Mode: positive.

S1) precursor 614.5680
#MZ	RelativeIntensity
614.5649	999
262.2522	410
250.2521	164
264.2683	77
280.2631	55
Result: Candidate ion formulas, none certain: C37H76NO5+ 0.88. If C37H76NO5+: fragments: 280.2631 C18H34NO+, 264.2683 C18H34N+, 262.2522 C18H32N+, 250.2521 C17H32N+. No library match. Retention 60.8 min.

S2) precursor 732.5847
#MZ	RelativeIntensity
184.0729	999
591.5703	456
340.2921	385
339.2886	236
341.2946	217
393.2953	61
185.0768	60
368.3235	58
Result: Tentative composition C41H83NO7P+. Class: Glycerophospholipids. (p = 0.81). Retention 60.8 min.
Peaks:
184.0729 = C5H15NO4P+
339.2886 = C21H39O3+
591.5703 = C39H75O3+ (loss of C2H8NO4P)

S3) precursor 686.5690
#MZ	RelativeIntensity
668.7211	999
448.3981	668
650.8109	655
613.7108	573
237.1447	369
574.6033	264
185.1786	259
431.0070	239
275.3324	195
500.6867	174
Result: The ion is C43H76NO5+. This scan alone may not settle the call. Retention 60.8 min.

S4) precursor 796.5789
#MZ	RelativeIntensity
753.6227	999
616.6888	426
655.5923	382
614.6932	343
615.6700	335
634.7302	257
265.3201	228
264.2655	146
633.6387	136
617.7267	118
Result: Tentative composition C43H84NNaO8P+. This scan alone may not settle the call. Some main peaks are unassigned, so the spectrum may be mixed. Retention 60.9 min.

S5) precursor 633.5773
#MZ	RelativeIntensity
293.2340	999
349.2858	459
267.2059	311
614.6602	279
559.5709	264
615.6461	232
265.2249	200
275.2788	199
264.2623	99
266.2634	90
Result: Tentative composition C41H77O4+. This scan alone may not settle the call. Retention 60.9 min.

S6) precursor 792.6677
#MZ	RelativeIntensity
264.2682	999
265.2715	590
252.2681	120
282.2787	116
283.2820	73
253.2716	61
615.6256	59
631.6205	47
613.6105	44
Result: Tentatively the lipid HexCer 42:2;O2 (C48H91NO8, [M+H-H2O]+). (p = 0.70). Retention 61.0 min.
Peaks:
252.2681 = C17H34N+
264.2682 = C18H34N+
282.2787 = C18H36NO+
613.6105 = C39H81O4+ (loss of C9H9NO3)

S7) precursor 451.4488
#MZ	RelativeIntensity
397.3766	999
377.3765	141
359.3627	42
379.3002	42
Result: Tentative composition C30H59O2+. Another ion of the same compound would help confirm this. Some main peaks are unassigned, so the spectrum may be mixed. Retention 61.0 min.

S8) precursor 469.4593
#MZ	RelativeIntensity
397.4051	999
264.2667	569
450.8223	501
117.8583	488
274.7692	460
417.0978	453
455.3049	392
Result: Tentative composition C30H61O3+. Retention 61.0 min.

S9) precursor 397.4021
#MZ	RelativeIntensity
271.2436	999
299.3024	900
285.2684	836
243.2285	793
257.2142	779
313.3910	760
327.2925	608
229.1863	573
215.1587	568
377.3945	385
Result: Tentative composition C26H53O2+. Some main peaks are unassigned, so the spectrum may be mixed. Retention 61.1 min.

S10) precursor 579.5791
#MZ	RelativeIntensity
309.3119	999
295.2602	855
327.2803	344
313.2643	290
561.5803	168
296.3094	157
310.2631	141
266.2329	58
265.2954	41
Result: The ion is C37H75N2O2+. This scan alone may not settle the call. Some main peaks are unassigned, so the spectrum may be mixed. Retention 61.1 min.

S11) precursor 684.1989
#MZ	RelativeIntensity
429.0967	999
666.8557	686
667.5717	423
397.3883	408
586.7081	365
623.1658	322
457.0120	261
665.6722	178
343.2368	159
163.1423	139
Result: Reads as siloxane background ion. This scan alone may not settle the call. (p = 0.93). Retention 61.1 min.

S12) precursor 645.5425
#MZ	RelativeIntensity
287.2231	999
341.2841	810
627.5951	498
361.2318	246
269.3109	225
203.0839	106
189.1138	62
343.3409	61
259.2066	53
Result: Tentative composition C41H73O5+. This scan alone may not settle the call. Retention 61.5 min.

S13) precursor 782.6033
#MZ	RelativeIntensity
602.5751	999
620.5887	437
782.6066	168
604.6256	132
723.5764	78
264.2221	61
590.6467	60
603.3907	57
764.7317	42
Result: Tentative composition C45H85NO7P+. This scan alone may not settle the call. (p = 0.76). Retention 61.5 min.

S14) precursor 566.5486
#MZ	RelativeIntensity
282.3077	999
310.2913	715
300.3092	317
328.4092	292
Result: The ion is C36H72NO3+. This scan alone may not settle the call. Some main peaks are unassigned, so the spectrum may be mixed. Retention 61.5 min.

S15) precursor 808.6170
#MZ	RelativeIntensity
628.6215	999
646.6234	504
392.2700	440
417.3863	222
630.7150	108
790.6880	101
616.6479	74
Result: Tentative composition C47H87NO7P+. This scan alone may not settle the call. (p = 0.78). Retention 61.6 min.
Peaks:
628.6215 = C39H82NO4+ (loss of C8H5O3P)

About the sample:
Source: Mus musculus
MS platform: LTQ Orbitrap Velos
This injection: extract: MPLEx chloroform/methanol, lipid phase; treatment: wild-type West Nile virus; method: LC-MS/MS lipidomics, positive mode, C18 150 mm; time: 1 days; material: brain cortex; strain: C57BL/6J
Project: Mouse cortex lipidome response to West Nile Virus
